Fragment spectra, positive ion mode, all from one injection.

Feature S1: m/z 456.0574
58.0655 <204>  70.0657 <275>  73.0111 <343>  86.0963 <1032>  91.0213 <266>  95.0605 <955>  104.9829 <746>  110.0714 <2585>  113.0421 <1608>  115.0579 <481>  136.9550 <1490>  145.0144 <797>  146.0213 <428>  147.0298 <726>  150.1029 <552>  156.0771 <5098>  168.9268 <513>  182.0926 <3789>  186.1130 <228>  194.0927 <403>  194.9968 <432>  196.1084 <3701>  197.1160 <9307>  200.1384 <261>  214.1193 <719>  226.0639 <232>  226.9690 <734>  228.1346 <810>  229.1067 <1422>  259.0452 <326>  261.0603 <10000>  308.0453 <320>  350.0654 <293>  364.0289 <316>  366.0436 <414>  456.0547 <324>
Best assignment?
By mass alone: 156.0771 C6H10N3O2+, 150.1029 C8H12N3+, 110.0714 C5H8N3+, 95.0605 C5H7N2+, 86.0963 C5H12N+. Often a marker: 110.0714 (histidine immonium); isomers are possible. RT 4.7 min.

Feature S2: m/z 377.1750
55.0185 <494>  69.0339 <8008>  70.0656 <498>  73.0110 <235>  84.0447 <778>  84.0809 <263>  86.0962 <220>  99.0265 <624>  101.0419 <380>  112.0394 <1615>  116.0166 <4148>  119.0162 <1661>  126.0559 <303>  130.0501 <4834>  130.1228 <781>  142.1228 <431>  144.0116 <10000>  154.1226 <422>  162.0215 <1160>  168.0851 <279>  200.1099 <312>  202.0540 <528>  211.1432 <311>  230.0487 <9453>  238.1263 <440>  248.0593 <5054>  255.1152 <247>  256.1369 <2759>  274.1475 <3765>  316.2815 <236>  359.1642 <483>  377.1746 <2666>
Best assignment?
Tentative formulas, best first: C16H29N2O6S+ (score 0.53, explains 100%). If right, neutral C16H28N2O6S, [M+H]+. Assuming C16H29N2O6S+: fragments: 248.0593 C9H14NO5S+, 230.0487 C9H12NO4S+, 144.0116 C5H6NO2S+, 69.0339 C4H5O+. RT 4.8 min.

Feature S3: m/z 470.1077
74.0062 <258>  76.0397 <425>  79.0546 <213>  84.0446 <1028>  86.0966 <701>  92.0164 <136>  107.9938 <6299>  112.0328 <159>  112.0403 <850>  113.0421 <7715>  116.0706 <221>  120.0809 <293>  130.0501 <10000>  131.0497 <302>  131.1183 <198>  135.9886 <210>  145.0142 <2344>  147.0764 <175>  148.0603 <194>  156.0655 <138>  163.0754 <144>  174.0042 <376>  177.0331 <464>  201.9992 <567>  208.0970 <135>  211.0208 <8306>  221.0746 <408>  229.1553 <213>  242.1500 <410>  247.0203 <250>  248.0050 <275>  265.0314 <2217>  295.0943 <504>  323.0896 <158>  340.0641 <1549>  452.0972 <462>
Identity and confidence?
By mass alone: 130.0501 C5H8NO3+, 86.0966 C5H12N+, 84.0446 C4H6NO+. RT 4.8 min.

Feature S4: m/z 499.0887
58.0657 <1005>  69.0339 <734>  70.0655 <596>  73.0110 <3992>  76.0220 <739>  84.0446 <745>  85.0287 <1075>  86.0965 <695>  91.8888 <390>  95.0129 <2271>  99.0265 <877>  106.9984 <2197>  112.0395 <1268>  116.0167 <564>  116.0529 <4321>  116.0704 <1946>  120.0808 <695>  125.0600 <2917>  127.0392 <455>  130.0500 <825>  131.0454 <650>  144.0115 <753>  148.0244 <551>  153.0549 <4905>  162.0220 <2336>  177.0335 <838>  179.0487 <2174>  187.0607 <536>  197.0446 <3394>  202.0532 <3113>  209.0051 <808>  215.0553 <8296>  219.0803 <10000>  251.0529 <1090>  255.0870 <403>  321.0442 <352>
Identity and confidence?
Reads as metal adduct ion. RT 4.8 min.

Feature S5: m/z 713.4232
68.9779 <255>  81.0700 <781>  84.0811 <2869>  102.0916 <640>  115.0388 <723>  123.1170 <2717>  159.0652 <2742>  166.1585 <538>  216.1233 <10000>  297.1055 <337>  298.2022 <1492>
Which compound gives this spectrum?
Assigned ions: 216.1233 C10H18NO4+, 159.0652 C7H11O4+, 123.1170 C9H15+, 84.0811 C5H10N+. Tentative composition C36H61N2O12+. RT 4.8 min.

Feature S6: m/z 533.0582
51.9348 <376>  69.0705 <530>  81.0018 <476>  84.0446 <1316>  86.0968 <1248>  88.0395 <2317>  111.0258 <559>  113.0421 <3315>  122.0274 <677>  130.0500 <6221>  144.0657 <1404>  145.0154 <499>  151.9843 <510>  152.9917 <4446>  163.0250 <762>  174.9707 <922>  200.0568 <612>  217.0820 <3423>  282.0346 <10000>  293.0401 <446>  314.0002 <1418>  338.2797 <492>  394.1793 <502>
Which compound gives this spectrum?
By mass alone: 144.0657 C6H10NO3+, 130.0500 C5H8NO3+, 88.0395 C3H6NO2+, 86.0968 C5H12N+, 84.0446 C4H6NO+. RT 4.8 min.

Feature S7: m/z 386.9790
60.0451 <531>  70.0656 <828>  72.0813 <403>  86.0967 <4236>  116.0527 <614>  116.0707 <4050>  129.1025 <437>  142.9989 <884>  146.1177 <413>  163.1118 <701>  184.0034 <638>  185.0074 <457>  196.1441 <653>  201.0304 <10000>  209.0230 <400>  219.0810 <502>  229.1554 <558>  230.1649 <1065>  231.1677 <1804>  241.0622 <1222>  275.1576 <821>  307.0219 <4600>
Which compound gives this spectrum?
Losses from the precursor: SO3 to 307.0219. By mass alone: 163.1118 C11H15O+, 116.0707 C5H10NO2+, 86.0967 C5H12N+, 70.0656 C4H8N+, 60.0451 C2H6NO+. Often a marker: 86.0967 (leucine or isoleucine immonium); isomers are possible. RT 4.8 min.

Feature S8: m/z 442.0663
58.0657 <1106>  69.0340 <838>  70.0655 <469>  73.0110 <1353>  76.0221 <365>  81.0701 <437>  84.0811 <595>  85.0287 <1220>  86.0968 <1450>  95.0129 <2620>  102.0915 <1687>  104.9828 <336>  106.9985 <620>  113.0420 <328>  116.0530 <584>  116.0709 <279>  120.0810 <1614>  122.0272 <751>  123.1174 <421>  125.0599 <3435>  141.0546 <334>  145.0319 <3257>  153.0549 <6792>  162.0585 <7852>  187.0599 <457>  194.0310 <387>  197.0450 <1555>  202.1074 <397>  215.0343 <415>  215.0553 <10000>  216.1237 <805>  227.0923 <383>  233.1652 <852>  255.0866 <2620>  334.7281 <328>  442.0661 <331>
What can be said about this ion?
Tentative formulas, best first: C18H21ClN3O4S2+ (score 0.57, explains 100%). If right, neutral C18H20ClN3O4S2, [M+H]+. Assuming C18H21ClN3O4S2+: main product ions: 162.0585 C6H12NO2S+, 153.0549 C8H9O3+, 145.0319 C6H9O2S+, 125.0599 C7H9O2+, 102.0915 C5H12NO+, 95.0129 C5H3O2+. RT 4.8 min.

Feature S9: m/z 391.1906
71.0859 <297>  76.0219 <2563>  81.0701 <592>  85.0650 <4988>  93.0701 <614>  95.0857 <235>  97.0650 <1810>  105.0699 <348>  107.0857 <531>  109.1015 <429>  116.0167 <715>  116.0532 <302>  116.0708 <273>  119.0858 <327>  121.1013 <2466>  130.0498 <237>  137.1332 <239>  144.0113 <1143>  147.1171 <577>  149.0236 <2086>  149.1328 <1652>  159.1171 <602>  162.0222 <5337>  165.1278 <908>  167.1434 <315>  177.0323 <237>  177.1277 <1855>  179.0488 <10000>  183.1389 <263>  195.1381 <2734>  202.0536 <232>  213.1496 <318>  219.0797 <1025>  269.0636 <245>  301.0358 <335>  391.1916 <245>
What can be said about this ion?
Tentative formulas, best first: C17H31N2O6S+ (score 0.62, explains 100%). If right, neutral C17H30N2O6S, [M+H]+. Assuming C17H31N2O6S+: main product ions: 162.0222 C5H8NO3S+, 85.0650 C5H9O+. RT 4.9 min.

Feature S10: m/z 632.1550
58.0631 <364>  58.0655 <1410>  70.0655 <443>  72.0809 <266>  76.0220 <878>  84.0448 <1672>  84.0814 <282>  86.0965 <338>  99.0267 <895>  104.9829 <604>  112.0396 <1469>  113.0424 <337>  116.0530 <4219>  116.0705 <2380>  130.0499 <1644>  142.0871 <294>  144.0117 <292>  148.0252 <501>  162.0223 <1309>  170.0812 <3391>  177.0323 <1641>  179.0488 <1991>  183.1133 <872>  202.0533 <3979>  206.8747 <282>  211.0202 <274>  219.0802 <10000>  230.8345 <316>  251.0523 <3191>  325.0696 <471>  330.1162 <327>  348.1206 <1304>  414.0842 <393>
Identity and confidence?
By mass alone: 170.0812 C8H12NO3+, 130.0499 C5H8NO3+, 116.0705 C5H10NO2+, 112.0396 C5H6NO2+, 84.0448 C4H6NO+. Often a marker: 84.0448 (glutamate or glutamine fragment); isomers are possible. RT 4.9 min.

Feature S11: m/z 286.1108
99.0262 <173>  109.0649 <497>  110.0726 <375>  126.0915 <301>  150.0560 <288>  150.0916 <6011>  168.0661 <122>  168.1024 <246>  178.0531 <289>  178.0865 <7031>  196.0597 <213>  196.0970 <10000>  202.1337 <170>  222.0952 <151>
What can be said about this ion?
Tentative formulas, best first: C13H20NO4S+ (score 0.82, explains 90%). If right, neutral C13H19NO4S, [M+H]+. Assuming C13H20NO4S+: fragments: 196.0970 C10H14NO3+, 178.0865 C10H12NO2+, 150.0916 C9H12NO+, 109.0649 C7H9O+. RT 4.9 min.

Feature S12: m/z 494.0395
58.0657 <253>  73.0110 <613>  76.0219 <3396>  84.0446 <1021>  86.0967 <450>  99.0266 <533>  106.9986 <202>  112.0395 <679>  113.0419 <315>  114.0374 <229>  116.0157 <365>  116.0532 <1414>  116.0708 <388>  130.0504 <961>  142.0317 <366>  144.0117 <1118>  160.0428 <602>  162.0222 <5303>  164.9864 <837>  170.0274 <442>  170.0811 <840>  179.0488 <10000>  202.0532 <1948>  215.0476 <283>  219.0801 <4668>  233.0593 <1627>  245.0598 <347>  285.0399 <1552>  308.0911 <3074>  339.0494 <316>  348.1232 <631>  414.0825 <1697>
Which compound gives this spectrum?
Losses from the precursor: SO3 to 414.0825. By mass alone: 170.0811 C8H12NO3+, 130.0504 C5H8NO3+, 112.0395 C5H6NO2+, 84.0446 C4H6NO+. Tentative formulas, best first: C20H16NO12S+ (score 0.26, explains 94%). RT 4.9 min.

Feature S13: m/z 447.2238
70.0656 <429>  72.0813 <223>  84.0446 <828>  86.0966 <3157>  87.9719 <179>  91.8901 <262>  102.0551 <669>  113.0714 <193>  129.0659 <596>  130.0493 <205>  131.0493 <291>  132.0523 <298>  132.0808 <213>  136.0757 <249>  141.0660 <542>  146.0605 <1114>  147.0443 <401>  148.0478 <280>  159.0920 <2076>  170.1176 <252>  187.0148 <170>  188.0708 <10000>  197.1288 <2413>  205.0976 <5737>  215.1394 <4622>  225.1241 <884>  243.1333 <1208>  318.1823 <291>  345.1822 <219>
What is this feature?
Fragment formulas: 215.1394 C10H19N2O3+, 205.0976 C11H13N2O2+, 197.1288 C10H17N2O2+, 188.0708 C11H10NO2+, 159.0920 C10H11N2+, 86.0966 C5H12N+. [M+H]+ of C22H30N4O6; a weak lead is CCC(C)C(NC(=O)C(N)CCC(=O)O)C(=O)NC(Cc1c[nH]c2ccccc12)C(=O)O or something close to it. Likely class: Polypeptides. RT 4.9 min.

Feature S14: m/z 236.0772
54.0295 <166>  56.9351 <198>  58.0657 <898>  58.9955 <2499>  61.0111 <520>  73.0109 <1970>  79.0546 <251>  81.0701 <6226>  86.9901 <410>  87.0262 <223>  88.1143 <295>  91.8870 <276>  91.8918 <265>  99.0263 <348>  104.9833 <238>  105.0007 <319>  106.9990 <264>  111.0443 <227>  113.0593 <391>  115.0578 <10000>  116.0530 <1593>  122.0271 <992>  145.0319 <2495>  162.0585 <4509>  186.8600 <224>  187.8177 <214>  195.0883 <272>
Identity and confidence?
C9H18NO2S2+; most likely C9H17NO2S2 as [M+H]+. No structure assigned. RT 4.9 min.

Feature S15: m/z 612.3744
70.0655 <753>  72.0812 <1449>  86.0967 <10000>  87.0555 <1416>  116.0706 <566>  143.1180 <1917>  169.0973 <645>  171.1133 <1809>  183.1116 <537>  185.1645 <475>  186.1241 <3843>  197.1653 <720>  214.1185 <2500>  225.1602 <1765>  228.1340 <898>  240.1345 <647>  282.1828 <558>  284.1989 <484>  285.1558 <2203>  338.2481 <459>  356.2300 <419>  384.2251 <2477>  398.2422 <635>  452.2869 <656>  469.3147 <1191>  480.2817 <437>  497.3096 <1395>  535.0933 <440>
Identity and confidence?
By mass alone: 171.1133 C8H15N2O2+, 143.1180 C7H15N2O+, 87.0555 C3H7N2O+, 86.0967 C5H12N+, 72.0812 C4H10N+. Often a marker: 86.0967 (leucine or isoleucine immonium); isomers are possible. Tentative formulas, best first: C31H51N5NaO6+ (score 0.09, explains 100%). RT 5.0 min.

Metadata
Instrument: Q Exactive
Run details: extract: methanol-water 1:1; material: Onions; method: reverse phase C18, positive ESI, Q Exactive
Project: Burger ingredients common human diet
